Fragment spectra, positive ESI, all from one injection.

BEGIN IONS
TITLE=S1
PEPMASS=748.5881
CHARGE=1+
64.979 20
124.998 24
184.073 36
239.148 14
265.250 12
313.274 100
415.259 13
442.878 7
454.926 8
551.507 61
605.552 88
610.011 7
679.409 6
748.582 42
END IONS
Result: Assigned ions: 605.552 C39H73O4+, 313.274 C19H37O3+, 184.073 C5H15NO4P+. Best ion formula, uncertain: C41H83NO8P+. Likely class: Glycerophospholipids. RT = 10.7 min Collision energy 20.

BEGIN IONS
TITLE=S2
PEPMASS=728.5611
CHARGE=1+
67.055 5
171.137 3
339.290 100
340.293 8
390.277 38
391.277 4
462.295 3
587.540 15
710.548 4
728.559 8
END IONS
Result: Fragments: 587.540 C39H71O3+, 390.277 C20H41NO4P+, 339.290 C21H39O3+. A weak lead: PE O-36:3, C41H78NO7P, [M+H]+. RT = 11.3 min Collision energy 20.

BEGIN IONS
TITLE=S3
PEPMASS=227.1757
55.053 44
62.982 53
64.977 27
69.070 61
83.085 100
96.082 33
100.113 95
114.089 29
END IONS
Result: Fragments: 83.085 C6H11+, 69.070 C5H9+. Best ion formula, uncertain: C12H23N2O2+. RT = 10.9 min Collision energy 20.

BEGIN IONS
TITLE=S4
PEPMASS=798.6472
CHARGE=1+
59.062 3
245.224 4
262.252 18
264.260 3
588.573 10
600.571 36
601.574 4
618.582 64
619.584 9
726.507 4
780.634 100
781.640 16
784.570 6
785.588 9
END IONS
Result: Main product ions: 780.634 C46H86NO8+, 618.582 C40H76NO3+, 600.571 C40H74NO2+. C46H88NO9+; most likely C46H87NO9 as [M+H]+. No structure assigned. RT = 11.5 min Collision energy 20.

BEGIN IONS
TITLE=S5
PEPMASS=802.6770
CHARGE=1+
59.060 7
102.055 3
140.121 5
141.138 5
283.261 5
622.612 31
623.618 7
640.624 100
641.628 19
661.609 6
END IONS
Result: Precursor loses C6H12O6 to 622.612. Small ions: 59.060 C2H7N2+. RT = 12.0 min Collision energy 20.

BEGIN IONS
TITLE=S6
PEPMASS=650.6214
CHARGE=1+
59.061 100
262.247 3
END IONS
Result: Tentative formulas, best first: C40H80N3O3+, score 0.71. The first would be C40H79N3O3 as [M+H]+. Small ions: 59.061 C2H7N2+. RT = 11.6 min Collision energy 20.

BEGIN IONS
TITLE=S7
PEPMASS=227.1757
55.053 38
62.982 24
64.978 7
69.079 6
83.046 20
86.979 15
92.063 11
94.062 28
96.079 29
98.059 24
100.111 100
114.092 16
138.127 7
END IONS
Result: Best ion formula, uncertain: C12H23N2O2+. This scan alone may not settle the call. RT = 10.8 min Collision energy 20.

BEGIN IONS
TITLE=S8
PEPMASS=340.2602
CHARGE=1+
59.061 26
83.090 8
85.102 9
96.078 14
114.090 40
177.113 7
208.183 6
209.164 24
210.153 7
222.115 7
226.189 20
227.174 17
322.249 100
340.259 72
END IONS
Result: Likely O=C1CCCCCNC(=O)CCCCCNC(=O)CCCCCN1 (C18H33N3O3, [M+H]+). Likely class: Lactams. This scan alone may not settle the call. RT = 11.0 min Collision energy 20.
Chance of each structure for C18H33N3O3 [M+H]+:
  O=C1CCCCCNC(=O)CCCCCNC(=O)CCCCCN1: 0.70
  other: 0.30

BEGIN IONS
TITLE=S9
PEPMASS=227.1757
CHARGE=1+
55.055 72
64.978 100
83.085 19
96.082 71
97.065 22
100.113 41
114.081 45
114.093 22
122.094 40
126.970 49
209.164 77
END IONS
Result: Best ion formula, uncertain: C12H23N2O2+. This scan alone may not settle the call. RT = 10.8 min Collision energy 20.

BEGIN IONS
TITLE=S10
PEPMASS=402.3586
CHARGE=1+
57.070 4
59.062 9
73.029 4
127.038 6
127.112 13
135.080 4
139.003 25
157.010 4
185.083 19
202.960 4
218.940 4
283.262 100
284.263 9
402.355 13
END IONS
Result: Best ion formula, uncertain: C23H48NO4+. This spectrum alone may not be enough to confirm it. RT = 11.1 min Collision energy 20.
Chance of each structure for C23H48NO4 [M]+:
  2-hexadecanoyloxyethyl-bis(2-hydroxyethyl)-methylazanium, CCCCCCCCCCCCCCCC(=O)OCC[N+](C)(CCO)CCO: 0.43
  other: 0.57

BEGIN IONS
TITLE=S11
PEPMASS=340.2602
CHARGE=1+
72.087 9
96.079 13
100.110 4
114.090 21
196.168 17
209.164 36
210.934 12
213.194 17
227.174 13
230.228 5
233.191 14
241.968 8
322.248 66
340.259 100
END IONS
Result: Likely O=C1CCCCCNC(=O)CCCCCNC(=O)CCCCCN1 (C18H33N3O3, [M+H]+). Likely class: Lactams. This scan alone may not settle the call. RT = 11.0 min Collision energy 20.
Chance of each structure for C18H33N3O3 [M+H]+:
  O=C1CCCCCNC(=O)CCCCCNC(=O)CCCCCN1: 0.70
  other: 0.30

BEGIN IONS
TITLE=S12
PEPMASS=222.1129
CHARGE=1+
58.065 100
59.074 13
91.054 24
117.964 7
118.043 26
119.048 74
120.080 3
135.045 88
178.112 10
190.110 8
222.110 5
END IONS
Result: Assigned ions: 135.045 C8H7O2+, 58.065 C3H8N+. C12H16NO3+; most likely C12H16NO3 as [M]+. No structure assigned. RT = 11.1 min Collision energy 20.
Chance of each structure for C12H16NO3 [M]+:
  C[N+](C)(C)CC(=O)c1ccc(C(=O)O)cc1 (in silico): 0.10
  C[N+](C)(C)Cc1ccc(C(=O)C(=O)O)cc1 (in silico): 0.05
  other: 0.85

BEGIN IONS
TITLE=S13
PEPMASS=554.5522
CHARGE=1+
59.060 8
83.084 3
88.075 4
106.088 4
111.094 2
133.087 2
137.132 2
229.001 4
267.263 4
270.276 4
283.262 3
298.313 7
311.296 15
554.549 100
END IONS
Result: Assigned ions: 283.262 C18H35O2+, 137.132 C10H17+, 88.075 C4H10NO+. Best ion formula, uncertain: C35H72NO3+. RT = 12.2 min Collision energy 20.

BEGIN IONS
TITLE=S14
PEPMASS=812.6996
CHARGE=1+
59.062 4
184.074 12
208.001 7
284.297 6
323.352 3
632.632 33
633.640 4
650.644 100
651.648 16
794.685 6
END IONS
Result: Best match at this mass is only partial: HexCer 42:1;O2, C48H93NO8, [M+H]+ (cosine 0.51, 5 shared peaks). Precursor loses C6H10O5 to 650.644, C6H12O6 to 632.632. RT = 11.2 min Collision energy 20.

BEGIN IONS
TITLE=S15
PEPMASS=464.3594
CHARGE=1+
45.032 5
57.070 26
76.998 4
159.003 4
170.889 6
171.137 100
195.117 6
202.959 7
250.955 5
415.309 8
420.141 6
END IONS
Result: Best ion formula, uncertain: C24H50NO7+. This spectrum alone may not be enough to confirm it. RT = 10.8 min Collision energy 20.
Chance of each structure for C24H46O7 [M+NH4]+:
  Tetraethylene glycol di(2-ethylhexanoate), CCCCC(CC)C(=O)OCCOCCOCCOCCOC(=O)C(CC)CCCC: 0.48
  2-[2-[2-(2-octanoyloxyethoxy)ethoxy]ethoxy]ethyl octanoate, CCCCCCCC(=O)OCCOCCOCCOCCOC(=O)CCCCCCC: 0.03
  other: 0.49

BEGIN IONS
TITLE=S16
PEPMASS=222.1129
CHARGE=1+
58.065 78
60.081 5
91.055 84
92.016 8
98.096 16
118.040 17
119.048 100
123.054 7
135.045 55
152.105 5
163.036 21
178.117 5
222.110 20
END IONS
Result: The ion is C12H16NO3+. This scan alone may not settle the call. RT = 11.2 min Collision energy 20.
Chance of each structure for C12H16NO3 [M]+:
  C[N+](C)(C)CC(=O)c1ccc(C(=O)O)cc1 (in silico): 0.09
  C[N+](C)(C)Cc1ccc(C(=O)C(=O)O)cc1 (in silico): 0.04
  other: 0.87

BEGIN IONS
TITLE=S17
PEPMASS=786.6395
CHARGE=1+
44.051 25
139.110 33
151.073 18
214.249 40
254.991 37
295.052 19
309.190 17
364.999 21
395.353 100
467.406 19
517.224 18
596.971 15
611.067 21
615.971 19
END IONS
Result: Best ion formula, uncertain: C45H89NO7P+. RT = 12.5 min Collision energy 20.

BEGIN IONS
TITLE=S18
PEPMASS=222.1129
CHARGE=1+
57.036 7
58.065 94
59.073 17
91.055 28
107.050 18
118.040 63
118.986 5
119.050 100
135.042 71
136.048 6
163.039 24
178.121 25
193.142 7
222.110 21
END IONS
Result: The ion is C12H16NO3+. This scan alone may not settle the call. RT = 10.9 min Collision energy 20.

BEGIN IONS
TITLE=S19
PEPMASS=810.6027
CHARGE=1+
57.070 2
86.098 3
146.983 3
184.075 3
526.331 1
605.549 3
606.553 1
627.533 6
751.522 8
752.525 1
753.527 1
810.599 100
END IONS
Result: Best ion formula, uncertain: C44H86NNaO8P+. This ion alone may not settle the call. RT = 11.6 min Collision energy 20.

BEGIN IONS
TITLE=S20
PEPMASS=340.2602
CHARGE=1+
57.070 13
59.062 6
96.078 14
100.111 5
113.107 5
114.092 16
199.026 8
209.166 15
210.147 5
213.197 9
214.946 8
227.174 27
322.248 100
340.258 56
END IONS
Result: Fragments: 322.248 C18H32N3O2+, 114.092 C6H12NO+. [M+H]+ of C18H33N3O3; a weak lead is O=C1CCCCCNC(=O)CCCCCNC(=O)CCCCCN1 or something close to it. Likely class: Lactams. RT = 10.9 min Collision energy 20.
Chance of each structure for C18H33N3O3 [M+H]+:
  O=C1CCCCCNC(=O)CCCCCNC(=O)CCCCCN1: 0.42
  other: 0.58

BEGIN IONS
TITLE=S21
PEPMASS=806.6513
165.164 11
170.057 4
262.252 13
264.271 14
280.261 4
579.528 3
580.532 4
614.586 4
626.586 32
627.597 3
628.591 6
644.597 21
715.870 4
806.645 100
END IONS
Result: Precursor loses C6H10O5 to 644.597, C6H12O6 to 626.586. Small ions: 165.164 C12H21+. RT = 11.5 min Collision energy 20.

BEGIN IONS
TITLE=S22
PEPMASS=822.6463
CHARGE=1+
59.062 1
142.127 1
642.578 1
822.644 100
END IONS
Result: The ion is C46H89NNaO9+. This ion alone may not settle the call. RT = 11.9 min Collision energy 20.

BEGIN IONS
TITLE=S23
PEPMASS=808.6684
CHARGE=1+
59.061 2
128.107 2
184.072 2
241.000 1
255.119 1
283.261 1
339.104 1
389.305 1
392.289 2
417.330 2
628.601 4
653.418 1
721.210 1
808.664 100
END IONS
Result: Precursor loses C6H12O6 to 628.601. Small ions: 128.107 C7H14NO+. RT = 12.0 min Collision energy 20.

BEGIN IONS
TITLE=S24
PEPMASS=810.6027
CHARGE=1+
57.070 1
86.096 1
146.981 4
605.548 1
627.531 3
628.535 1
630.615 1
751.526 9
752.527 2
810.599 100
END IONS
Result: Best ion formula, uncertain: C44H86NNaO8P+. This ion alone may not settle the call. RT = 11.5 min Collision energy 20.

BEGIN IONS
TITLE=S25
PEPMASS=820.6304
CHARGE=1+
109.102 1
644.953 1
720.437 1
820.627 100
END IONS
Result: The ion is C46H87NNaO9+. This ion alone may not settle the call. RT = 11.3 min Collision energy 20.

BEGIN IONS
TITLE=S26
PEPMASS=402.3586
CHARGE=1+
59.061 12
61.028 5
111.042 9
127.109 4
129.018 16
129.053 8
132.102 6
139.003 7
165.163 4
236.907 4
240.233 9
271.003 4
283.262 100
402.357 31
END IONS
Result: Peaks explained: 283.262 C18H35O2+, 132.102 C6H14NO2+, 61.028 C2H5O2+. Best ion formula, uncertain: C23H48NO4+. RT = 12.4 min Collision energy 20.

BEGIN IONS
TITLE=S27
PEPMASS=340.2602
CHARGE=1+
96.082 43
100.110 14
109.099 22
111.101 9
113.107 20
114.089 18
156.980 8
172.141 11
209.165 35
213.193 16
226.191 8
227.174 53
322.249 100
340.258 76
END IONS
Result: Best ion formula, uncertain: C18H34N3O3+. This spectrum alone may not be enough to confirm it. RT = 11.1 min Collision energy 20.
Chance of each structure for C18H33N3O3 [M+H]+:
  O=C1CCCCCNC(=O)CCCCCNC(=O)CCCCCN1: 0.38
  other: 0.62

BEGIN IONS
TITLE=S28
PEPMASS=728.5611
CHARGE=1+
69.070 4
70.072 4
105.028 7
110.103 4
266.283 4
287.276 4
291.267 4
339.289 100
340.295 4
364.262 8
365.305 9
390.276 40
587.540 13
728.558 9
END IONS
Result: Fragments: 587.540 C39H71O3+, 390.276 C20H41NO4P+, 339.289 C21H39O3+. A weak lead: PE O-36:3, C41H78NO7P, [M+H]+. RT = 11.4 min Collision energy 20.

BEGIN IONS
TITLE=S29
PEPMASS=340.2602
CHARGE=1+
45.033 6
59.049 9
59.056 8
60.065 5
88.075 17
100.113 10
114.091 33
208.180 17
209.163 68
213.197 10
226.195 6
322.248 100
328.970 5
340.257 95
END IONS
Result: Main product ions: 322.248 C18H32N3O2+, 213.197 C12H25N2O+, 208.180 C12H22N3+, 114.091 C6H12NO+, 100.113 C6H14N+, 59.049 C3H7O+. C18H34N3O3+; most likely C18H33N3O3 as [M+H]+. No structure assigned. RT = 10.7 min Collision energy 20.
Chance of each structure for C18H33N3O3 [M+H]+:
  O=C1CCCCCNC(=O)CCCCCNC(=O)CCCCCN1: 0.20
  O=C1CCCCCNC(=O)CCCCC(=O)NCCCCCCN1 (in silico): 0.15
  other: 0.65

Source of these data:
Source given for the study: Mesocricetus auratus
Mass spectrometer: Agilent 6545 QTOF
Run details: material: Brain; chromatography: Reversed phase; Agilent InfinityLab Poroshell 120 EC-C18 (100 x 3mm,2.7um)
Dataset: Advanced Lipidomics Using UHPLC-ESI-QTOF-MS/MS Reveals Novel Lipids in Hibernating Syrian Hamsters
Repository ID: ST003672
